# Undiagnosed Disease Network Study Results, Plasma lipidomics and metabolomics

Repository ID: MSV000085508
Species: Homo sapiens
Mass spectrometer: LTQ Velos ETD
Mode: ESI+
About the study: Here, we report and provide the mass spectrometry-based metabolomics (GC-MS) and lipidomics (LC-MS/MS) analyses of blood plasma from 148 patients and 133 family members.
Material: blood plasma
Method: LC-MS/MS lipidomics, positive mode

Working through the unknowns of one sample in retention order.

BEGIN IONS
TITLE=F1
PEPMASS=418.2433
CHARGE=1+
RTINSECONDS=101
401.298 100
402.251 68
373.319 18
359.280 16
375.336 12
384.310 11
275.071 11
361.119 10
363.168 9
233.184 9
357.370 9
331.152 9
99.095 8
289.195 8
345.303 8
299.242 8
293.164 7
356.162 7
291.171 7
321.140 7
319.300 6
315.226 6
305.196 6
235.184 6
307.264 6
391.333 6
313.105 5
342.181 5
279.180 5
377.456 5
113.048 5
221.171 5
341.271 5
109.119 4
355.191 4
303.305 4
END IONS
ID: Tentative composition C20H36NO8+. A better scan would help confirm this. Some main peaks are unassigned, so the spectrum may be mixed.

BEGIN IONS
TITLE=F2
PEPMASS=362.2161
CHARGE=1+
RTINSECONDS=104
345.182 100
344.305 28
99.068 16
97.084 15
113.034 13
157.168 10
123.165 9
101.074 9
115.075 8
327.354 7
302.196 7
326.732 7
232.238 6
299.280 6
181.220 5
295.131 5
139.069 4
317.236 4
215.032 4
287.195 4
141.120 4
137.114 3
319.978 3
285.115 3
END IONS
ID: Ion formula C17H32NO7+; adduct and structure open. A better scan would help confirm this. Some main peaks are unassigned, so the spectrum may be mixed.

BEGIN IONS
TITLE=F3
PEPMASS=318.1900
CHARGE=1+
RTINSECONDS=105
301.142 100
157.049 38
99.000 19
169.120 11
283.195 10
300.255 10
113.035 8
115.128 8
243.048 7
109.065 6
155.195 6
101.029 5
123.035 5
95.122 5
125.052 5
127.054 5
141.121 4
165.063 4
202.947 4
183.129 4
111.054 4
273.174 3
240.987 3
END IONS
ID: Ion formula C15H28NO6+; adduct and structure open. A better scan would help confirm this. Some main peaks are unassigned, so the spectrum may be mixed.

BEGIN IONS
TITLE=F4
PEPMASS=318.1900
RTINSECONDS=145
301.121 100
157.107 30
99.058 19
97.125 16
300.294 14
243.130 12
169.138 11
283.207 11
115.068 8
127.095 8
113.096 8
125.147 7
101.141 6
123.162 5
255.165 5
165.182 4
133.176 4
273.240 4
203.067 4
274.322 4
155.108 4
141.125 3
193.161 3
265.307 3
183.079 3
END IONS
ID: Ion formula C15H28NO6+; adduct and structure open. A better scan would help confirm this. Some main peaks are unassigned, so the spectrum may be mixed.

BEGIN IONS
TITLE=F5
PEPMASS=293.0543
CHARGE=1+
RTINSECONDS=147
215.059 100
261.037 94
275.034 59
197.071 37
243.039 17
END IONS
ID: Likely inorganic or metal-containing ion. A better scan would help confirm this.

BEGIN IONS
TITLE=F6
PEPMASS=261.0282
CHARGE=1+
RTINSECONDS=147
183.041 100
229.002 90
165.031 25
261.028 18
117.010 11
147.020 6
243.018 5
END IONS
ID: Likely metal adduct ion.

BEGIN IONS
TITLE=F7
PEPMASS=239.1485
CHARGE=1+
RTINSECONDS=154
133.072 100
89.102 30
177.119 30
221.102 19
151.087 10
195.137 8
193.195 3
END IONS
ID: Ion formula C10H23O6+; adduct and structure open. A better scan would help confirm this.

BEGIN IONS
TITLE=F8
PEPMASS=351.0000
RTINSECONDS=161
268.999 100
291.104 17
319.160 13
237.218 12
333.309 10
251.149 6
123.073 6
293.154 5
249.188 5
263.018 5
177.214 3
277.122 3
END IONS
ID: Probably not a sample metabolite as such: salt cluster ion, C8H12O8Na5+. A better scan would help confirm this.

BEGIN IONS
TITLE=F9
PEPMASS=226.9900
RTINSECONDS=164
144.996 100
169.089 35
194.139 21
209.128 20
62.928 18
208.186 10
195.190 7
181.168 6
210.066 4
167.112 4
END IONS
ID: Likely inorganic or metal-containing ion. A better scan would help confirm this.

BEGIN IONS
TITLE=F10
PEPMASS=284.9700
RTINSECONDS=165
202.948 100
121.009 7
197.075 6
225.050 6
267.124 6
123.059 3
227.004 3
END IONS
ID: Likely inorganic or metal-containing ion. A better scan would help confirm this.

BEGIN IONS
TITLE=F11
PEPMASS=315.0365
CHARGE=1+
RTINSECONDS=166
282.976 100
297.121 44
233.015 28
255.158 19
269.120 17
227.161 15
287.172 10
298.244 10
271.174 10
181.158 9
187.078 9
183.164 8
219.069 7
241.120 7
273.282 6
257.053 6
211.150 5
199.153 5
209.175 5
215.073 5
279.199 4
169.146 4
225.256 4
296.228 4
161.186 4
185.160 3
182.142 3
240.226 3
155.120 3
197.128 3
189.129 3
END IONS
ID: Likely inorganic or metal-containing ion. A better scan would help confirm this.

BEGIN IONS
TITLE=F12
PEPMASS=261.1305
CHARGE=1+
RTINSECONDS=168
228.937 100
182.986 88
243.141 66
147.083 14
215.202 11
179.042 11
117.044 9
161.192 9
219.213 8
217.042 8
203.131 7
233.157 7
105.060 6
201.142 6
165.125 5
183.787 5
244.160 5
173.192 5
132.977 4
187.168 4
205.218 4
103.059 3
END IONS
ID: Tentative composition C10H22NaO6+. Another ion of the same compound would help confirm this.

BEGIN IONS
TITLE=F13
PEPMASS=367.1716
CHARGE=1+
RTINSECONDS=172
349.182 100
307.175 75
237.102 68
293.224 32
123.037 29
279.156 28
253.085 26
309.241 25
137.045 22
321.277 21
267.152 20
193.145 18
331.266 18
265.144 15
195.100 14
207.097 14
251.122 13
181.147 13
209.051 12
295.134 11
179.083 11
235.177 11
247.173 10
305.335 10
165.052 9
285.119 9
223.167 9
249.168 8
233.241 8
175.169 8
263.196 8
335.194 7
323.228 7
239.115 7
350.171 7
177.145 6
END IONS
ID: Tentative composition C17H28NaO7+. A better scan would help confirm this.

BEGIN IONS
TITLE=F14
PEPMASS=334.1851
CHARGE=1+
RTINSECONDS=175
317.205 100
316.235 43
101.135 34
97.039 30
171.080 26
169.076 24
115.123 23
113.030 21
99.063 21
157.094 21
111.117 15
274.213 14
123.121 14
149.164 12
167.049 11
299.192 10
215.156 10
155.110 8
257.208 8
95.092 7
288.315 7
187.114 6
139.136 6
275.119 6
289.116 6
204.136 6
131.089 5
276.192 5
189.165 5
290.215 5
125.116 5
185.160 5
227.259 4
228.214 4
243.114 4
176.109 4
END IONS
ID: Ion formula C15H28NO7+; adduct and structure open. A better scan would help confirm this. Some main peaks are unassigned, so the spectrum may be mixed.

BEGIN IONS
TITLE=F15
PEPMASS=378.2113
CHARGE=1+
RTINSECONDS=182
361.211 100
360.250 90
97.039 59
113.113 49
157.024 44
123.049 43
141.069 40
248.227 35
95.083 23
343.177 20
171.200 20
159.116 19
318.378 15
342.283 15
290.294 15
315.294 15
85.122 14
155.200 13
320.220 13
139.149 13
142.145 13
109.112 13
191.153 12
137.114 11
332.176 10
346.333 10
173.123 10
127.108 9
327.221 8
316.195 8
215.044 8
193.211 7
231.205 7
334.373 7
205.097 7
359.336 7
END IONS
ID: Small ions: 159.116 C12H15+, 97.039 C4H5N2O+. No formula scored well. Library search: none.
